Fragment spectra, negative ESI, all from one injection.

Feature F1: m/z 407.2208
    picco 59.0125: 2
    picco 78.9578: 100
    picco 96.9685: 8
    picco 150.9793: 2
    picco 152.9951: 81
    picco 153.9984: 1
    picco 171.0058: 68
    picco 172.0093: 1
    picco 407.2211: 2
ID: Ion formula C19H36O7P-; adduct and structure open. Likely class: Glycerophospholipids. CE 27.5.
Peaks:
152.9951 = C3H6O5P-
171.0058 = C3H8O6P-
407.2211 = C19H36O7P- (precursor)

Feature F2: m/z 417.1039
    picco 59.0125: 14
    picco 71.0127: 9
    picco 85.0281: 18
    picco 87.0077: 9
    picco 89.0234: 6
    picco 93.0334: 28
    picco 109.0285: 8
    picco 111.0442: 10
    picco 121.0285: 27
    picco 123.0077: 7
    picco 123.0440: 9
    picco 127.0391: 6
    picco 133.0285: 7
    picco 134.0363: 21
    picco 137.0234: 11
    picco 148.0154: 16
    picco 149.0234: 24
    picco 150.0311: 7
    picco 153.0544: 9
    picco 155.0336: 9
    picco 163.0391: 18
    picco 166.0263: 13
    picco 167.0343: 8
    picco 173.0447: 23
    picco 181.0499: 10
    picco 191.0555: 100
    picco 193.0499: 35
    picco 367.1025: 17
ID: Likely magnesium adduct ion: MgC16H24NO8Cl-. CE 27.5.

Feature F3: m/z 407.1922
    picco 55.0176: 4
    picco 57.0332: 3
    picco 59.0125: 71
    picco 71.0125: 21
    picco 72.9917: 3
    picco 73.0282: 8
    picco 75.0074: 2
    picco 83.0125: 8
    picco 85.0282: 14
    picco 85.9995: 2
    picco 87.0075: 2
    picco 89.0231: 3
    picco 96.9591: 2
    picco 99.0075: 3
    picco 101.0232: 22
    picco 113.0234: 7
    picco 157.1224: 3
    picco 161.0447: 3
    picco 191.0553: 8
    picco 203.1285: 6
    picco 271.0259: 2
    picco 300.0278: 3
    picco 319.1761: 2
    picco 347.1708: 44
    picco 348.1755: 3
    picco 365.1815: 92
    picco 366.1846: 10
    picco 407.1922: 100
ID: Precursor loses C2H2O to 365.1815, C2H4O2 to 347.1708. CE 27.5.

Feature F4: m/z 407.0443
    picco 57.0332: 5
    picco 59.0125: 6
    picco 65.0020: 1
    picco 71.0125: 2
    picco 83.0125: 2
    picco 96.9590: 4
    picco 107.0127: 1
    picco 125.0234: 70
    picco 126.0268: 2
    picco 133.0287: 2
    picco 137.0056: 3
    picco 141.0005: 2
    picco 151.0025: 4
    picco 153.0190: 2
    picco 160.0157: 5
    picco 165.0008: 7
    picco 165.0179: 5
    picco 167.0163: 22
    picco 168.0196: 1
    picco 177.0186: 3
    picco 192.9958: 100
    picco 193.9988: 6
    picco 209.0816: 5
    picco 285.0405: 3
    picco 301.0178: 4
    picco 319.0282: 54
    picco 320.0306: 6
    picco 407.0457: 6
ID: Unassigned. CE 27.5.

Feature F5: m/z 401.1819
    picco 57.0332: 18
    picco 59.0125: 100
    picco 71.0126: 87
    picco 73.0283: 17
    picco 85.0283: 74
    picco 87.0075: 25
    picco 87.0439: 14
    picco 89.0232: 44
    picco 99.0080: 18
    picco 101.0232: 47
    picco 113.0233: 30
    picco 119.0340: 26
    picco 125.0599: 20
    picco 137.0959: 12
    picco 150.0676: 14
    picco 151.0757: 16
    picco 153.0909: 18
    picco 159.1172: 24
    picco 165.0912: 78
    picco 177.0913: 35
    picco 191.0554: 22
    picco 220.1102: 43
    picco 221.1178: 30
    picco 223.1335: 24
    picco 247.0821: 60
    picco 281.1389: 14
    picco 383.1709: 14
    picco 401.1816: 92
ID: Precursor loses H2O to 383.1709, C6H12O6 to 221.1178. CE 27.5.

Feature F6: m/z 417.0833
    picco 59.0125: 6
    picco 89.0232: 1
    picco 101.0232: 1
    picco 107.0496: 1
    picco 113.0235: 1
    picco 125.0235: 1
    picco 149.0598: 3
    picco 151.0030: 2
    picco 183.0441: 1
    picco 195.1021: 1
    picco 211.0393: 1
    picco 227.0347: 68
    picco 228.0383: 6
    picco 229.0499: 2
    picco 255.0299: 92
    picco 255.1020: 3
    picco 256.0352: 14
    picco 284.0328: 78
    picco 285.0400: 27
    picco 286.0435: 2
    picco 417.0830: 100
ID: [M-H]- of C20H18O10; probably Juglanin, O=c1c(OC2OC(CO)C(O)C2O)c(-c2ccc(O)cc2)oc2cc(O)cc(O)c12 or a near isomer. Likely class: Flavonoids. CE 27.5.
Peaks:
227.0347 = C13H7O4-
284.0328 = C15H8O6-•
285.0400 = C15H9O6-
417.0830 = C20H17O10- (precursor)
Chance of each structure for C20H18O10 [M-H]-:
Juglanin, O=c1c(OC2OC(CO)C(O)C2O)c(-c2ccc(O)cc2)oc2cc(O)cc(O)c12 20%
Kaempferol-3-O-arabinoside, O=c1c(OC2OCC(O)C(O)C2O)c(-c2ccc(O)cc2)oc2cc(O)cc(O)c12 14%
something else 66%

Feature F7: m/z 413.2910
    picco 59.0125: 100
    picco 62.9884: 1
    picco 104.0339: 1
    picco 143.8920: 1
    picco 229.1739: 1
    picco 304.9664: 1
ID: Best ion formula, uncertain: C23H41O6-. CE 27.5.

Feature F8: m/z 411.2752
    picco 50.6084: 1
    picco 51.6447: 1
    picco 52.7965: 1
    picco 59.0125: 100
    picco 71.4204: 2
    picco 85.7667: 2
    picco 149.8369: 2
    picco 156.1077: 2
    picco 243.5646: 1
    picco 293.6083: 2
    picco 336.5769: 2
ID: Ion C23H39O6-, likely [M-H]- of C23H40O6; structure open. CE 27.5.

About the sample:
Source given for the study: Kadsura longipedunculata
Instrument: Q Exactive
Project: Reference metabolome of Kadsura longipedunculata, several tissues, redundant spectra removed
